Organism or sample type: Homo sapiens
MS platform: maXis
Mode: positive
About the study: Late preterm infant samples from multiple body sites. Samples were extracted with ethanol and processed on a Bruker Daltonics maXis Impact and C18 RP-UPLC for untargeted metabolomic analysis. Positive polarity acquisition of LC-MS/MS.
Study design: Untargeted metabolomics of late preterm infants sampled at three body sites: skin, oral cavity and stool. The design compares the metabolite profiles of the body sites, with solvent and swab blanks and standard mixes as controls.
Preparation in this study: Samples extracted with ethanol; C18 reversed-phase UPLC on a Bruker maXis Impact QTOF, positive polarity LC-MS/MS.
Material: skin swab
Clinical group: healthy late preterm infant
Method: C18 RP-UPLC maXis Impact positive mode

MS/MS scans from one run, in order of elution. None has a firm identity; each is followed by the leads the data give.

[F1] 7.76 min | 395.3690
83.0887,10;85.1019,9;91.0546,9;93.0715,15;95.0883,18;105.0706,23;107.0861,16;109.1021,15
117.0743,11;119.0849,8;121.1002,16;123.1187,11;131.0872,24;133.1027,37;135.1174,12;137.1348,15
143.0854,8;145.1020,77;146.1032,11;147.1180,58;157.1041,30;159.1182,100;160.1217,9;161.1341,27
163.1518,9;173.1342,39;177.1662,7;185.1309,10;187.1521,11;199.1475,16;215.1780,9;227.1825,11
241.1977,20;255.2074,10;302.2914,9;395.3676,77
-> Best ion formula, uncertain: C29H47+. Likely class: Steroids and steroid derivatives.
Peak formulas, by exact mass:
395.3676 C29H47+ (precursor)
241.1977 C18H25+
227.1825 C17H23+
215.1780 C16H23+
199.1475 C15H19+
177.1662 C13H21+
173.1342 C13H17+
161.1341 C12H17+
159.1182 C12H15+
147.1180 C11H15+
145.1020 C11H13+
143.0854 C11H11+
137.1348 C10H17+
135.1174 C10H15+
133.1027 C10H13+
131.0872 C10H11+
123.1187 C9H15+
121.1002 C9H13+
119.0849 C9H11+
109.1021 C8H13+
107.0861 C8H11+
105.0706 C8H9+
93.0715 C7H9+
91.0546 C7H7+
85.1019 C6H13+
Structure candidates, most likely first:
Ikshusterol, CCC(CCC(C)C1CCC2C3C(O)C=C4CC(O)CCC4(C)C3CCC12C)C(C)C as [M+H-2H2O]+ (0.19)
Stigmast-4-ene-3,6-diol, CCC(CCC(C)C1CCC2C3CC(O)C4=CC(O)CCC4(C)C3CCC12C)C(C)C as [M+H-2H2O]+ (0.04)
CCC(CCC(C)C1CCC2C3C=CC4=CC=CCC4(C)C3CCC12C)C(C)C as [M+H]+ (0.04)
not listed (0.73)

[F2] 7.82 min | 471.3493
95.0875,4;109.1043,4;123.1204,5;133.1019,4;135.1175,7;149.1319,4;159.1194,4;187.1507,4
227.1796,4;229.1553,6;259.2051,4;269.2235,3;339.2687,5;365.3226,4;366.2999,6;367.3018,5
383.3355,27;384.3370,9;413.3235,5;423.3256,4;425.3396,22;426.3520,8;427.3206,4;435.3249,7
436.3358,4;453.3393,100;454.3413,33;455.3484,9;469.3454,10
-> Precursor loses H2O to 453.3393. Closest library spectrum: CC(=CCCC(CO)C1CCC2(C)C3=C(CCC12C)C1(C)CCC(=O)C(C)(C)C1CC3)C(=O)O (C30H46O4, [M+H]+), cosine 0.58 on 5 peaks; too weak to name it.

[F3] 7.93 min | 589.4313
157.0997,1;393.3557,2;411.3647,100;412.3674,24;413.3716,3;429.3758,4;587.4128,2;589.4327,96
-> Tentatively CCCCCCCCCCCCCCOCCOCCOCCOCCOCCOCCOCCOCCO or a related isomer (C30H62O9, [M+Na]+). Another ion of the same compound would help confirm this.

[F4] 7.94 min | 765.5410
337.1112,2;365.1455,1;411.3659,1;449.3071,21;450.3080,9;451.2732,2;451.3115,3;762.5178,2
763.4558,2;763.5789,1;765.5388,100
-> Best ion formula, uncertain: C42H79NaO8P+. Another ion of the same compound would help confirm this.

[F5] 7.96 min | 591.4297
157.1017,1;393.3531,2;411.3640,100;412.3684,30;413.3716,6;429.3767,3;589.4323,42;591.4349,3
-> Ion C35H59O7+, likely [M+H]+ of C35H58O7; structure open. This scan alone may not settle the call.
Peak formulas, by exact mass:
411.3640 C29H47O+
Structure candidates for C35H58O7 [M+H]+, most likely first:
CCC(CCC(C)C1CCC2C3C(=O)C=C4CC(OC5OC(CO)C(O)C(O)C5O)CCC4(C)C3CCC12C)C(C)C (0.38)
not listed (0.62)

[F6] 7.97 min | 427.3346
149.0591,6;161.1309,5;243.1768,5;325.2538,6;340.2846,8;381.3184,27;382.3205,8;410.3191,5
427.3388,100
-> Candidate ion formulas, none certain: C27H43N2O2+ 0.15.

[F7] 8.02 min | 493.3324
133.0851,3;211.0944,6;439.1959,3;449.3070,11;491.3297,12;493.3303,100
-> Best ion formula, uncertain: C30H46NaO4+. Another ion of the same compound would help confirm this.

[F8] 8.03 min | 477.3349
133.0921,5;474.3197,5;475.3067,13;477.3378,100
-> Composition C30H46NaO3+; not identified further. Another ion of the same compound would help confirm this.

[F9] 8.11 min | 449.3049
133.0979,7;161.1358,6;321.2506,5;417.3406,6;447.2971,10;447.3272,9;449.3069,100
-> Composition C28H42NaO3+; not identified further. Another ion of the same compound would help confirm this.

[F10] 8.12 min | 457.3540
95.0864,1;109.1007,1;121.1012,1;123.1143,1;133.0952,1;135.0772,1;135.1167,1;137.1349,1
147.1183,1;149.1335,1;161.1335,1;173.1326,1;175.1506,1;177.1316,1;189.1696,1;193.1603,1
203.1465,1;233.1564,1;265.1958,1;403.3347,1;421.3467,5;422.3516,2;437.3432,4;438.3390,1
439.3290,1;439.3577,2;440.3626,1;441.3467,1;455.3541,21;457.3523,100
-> Best ion formula, uncertain: C30H47O3+. The selected precursor is its M+2 isotope peak.

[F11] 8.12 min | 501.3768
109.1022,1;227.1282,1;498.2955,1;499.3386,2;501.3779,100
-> Best ion formula, uncertain: C26H54NaO7+. Another ion of the same compound would help confirm this.

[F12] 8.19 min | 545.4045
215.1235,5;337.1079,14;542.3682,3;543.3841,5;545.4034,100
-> Best ion formula, uncertain: C28H58NaO8+. Another ion of the same compound would help confirm this.

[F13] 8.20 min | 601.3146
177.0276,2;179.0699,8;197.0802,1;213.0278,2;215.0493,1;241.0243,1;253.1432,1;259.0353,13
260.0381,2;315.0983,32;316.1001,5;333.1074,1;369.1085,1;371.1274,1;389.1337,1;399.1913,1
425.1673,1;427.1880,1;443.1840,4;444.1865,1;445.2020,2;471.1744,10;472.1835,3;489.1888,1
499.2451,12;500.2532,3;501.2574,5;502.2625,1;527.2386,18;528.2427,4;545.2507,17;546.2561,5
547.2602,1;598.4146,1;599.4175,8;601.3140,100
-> Ion C28H51NaO10P+, likely [M+Na]+ of C28H51O10P; structure open.
Peak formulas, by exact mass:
601.3140 C28H51NaO10P+ (precursor)
545.2507 C24H43NaO10P+
527.2386 C24H41NaO9P+
501.2574 C23H43NaO8P+
489.1888 C20H35NaO10P+
471.1744 C20H33NaO9P+
443.1840 C19H33NaO8P+
427.1880 C19H33NaO7P+
333.1074 C12H23NaO7P+
213.0278 C7H11NaO4P+
177.0276 C4H11NaO4P+

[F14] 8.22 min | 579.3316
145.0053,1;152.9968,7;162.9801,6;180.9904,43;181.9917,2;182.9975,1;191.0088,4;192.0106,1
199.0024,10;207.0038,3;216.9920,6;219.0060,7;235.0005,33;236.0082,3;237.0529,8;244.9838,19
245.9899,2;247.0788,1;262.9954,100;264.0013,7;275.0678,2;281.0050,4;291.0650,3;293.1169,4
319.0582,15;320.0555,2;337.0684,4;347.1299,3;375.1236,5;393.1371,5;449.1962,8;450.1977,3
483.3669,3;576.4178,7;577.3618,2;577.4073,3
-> Ion C28H52O10P+, likely [M+H]+ of C28H51O10P; structure open. This scan alone may not settle the call.
Peak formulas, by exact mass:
449.1962 C20H34O9P+
393.1371 C16H26O9P+
262.9954 C8H8O8P+
244.9838 C8H6O7P+
235.0005 C7H8O7P+
219.0060 C7H8O6P+
216.9920 C7H6O6P+
180.9904 C4H6O6P+
162.9801 C4H4O5P+
152.9968 C3H6O5P+
Structure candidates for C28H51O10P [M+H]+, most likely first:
CCCCOC(=O)CC(C(=O)OCCCC)P(=O)(OCCCC)C(CC(=O)OCCCC)C(=O)OCCCC (in silico) (0.13)
not listed (0.87)

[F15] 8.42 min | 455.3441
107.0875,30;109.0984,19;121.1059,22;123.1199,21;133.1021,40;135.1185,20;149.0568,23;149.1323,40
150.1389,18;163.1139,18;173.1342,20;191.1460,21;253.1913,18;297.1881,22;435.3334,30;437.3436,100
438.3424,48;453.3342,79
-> Low-mass fragments fit 135.1185 C10H15+, 107.0875 C8H11+.

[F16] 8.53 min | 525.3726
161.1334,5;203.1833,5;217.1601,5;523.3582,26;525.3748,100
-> Best ion formula, uncertain: C28H54NaO7+. This scan alone may not settle the call.
